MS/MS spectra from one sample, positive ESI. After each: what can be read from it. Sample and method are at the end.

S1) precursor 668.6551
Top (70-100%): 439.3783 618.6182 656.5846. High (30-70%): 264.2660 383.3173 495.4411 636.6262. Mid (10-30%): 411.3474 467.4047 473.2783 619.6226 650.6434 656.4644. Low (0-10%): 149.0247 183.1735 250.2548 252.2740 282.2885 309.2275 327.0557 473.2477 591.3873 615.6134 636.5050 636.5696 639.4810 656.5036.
Ion C42H86NO4+, likely [M+H]+ of C42H85NO4; structure open. Some main peaks are unassigned, so the spectrum may be mixed. It comes off at 8.7 min.

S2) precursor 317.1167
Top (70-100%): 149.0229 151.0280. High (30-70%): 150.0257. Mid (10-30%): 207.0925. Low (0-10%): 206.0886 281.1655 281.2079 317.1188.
Likely Dibutyl phthalate, CCCCOC(=O)c1ccccc1C(=O)OCCCC or a close isomer (C16H22O4, [M+K]+). Some main peaks are unassigned, so the spectrum may be mixed. It comes off at 9.5 min.

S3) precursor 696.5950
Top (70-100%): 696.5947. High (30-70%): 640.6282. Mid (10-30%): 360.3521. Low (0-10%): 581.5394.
Tentative composition C45H78NO4+. This scan alone may not settle the call. It comes off at 9.2 min.

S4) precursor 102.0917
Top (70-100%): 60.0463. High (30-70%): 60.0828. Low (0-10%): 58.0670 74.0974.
Tentative composition C5H12NO+. It comes off at 8.5 min.

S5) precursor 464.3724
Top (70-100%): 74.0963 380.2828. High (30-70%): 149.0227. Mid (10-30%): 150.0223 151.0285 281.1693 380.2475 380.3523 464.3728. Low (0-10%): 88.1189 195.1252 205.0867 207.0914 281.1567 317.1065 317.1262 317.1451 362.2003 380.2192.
Tentative composition C28H50NO4+. This scan alone may not settle the call. It comes off at 9.5 min.

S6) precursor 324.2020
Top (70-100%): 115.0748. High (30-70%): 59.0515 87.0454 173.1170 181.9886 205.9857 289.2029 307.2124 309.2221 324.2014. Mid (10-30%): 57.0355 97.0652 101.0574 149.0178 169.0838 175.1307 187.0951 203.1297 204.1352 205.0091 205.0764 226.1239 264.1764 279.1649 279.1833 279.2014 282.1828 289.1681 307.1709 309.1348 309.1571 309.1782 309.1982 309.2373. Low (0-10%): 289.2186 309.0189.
Tentative composition C14H30NO7+. This spectrum alone may not be enough to confirm it. It comes off at 9.7 min.

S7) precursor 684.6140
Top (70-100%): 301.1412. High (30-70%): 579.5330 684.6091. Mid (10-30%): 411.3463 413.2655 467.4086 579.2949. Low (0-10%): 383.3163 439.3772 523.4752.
The ion is C41H82NO6+. It comes off at 9.1 min.

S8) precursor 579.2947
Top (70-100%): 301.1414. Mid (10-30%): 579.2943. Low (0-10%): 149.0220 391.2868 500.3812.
Tentative composition C32H44NaO8+. Estimated probability 0.74. It comes off at 9.7 min.
Assigned peaks: 301.1414: C16H22NaO4+ | 579.2943: C32H44NaO8+ (precursor)

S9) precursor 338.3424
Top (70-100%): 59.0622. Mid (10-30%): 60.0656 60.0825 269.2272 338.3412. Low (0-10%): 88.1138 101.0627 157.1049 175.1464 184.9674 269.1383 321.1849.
Tentative composition C22H44NO+. This spectrum alone may not be enough to confirm it. Some main peaks are unassigned, so the spectrum may be mixed. It comes off at 9.0 min.

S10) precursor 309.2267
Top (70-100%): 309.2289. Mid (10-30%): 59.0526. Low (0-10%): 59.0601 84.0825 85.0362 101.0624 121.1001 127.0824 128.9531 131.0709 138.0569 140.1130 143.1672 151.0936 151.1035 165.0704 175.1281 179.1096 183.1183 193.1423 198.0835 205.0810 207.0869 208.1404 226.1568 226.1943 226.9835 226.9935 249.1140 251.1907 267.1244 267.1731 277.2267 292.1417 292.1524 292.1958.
Low-mass fragments fit 59.0601 C2H7N2+. It comes off at 8.9 min.

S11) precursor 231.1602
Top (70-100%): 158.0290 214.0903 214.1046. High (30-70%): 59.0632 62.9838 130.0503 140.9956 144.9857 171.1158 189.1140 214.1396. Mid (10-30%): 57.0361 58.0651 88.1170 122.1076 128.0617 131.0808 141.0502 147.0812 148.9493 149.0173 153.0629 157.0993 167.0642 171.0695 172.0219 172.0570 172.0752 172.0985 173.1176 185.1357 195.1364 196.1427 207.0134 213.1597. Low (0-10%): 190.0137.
Losses from the precursor: C3H6 to 189.1140. Low-mass fragments fit 173.1176 C9H17O3+, 58.0651 C3H8N+. It comes off at 8.5 min.

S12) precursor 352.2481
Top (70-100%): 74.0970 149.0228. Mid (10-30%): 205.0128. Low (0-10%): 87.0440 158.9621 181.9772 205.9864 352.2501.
The ion is C20H34NO4+. This scan alone may not settle the call. Estimated probability 0.96. It comes off at 9.9 min.
Assigned peaks: 74.0970: C4H12N+ | 87.0440: C4H7O2+ | 149.0228: C8H5O3+ | 352.2501: C20H34NO4+ (precursor)
Candidates for C20H30O4 [M+NH4]+, with the chance of each: Dihexyl phthalate, CCCCCCOC(=O)c1ccccc1C(=O)OCCCCCC, p=0.09 | 1-butyl 2-(6-methylheptyl) benzene-1,2-dicarboxylate, CCCCOC(=O)c1ccccc1C(=O)OCCCCCC(C)C, p=0.03 | none of these, p=0.88

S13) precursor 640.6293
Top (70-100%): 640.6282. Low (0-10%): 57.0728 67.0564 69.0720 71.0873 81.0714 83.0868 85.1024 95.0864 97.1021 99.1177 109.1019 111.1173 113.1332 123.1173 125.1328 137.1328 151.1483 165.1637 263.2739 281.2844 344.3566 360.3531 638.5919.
Low-mass fragments fit 165.1637 C12H21+, 151.1483 C11H19+, 137.1328 C10H17+, 125.1328 C9H17+, 123.1173 C9H15+, 111.1173 C8H15+, 109.1019 C8H13+. It comes off at 9.2 min.

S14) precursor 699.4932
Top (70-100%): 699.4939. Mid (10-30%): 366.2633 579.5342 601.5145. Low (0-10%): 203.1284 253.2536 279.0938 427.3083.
Tentative composition C37H73NaO8P+. Likely class: Glycerophospholipids. This scan alone may not settle the call. Estimated probability 0.78. It comes off at 9.8 min.
Assigned peaks: 203.1284: C10H19O4+ | 253.2536: C17H33O+ | 579.5342: C35H72NaO4+ (loss of C2HO4P) | 601.5145: C37H70NaO4+ (loss of H3PO4) | 699.4939: C37H73NaO8P+ (precursor)

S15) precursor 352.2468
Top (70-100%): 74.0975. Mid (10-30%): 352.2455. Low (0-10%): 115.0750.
Tentative composition C20H34NO4+. This scan alone may not settle the call. It comes off at 8.8 min.

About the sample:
Organism or sample type: Mus musculus
Method: QTOF positive mode
Genotype: ABCA1/ABCG1 double knockout, macrophage specific (LysM Cre)
Material: retinal tissue
Time: 1 year old
Sex: female
Data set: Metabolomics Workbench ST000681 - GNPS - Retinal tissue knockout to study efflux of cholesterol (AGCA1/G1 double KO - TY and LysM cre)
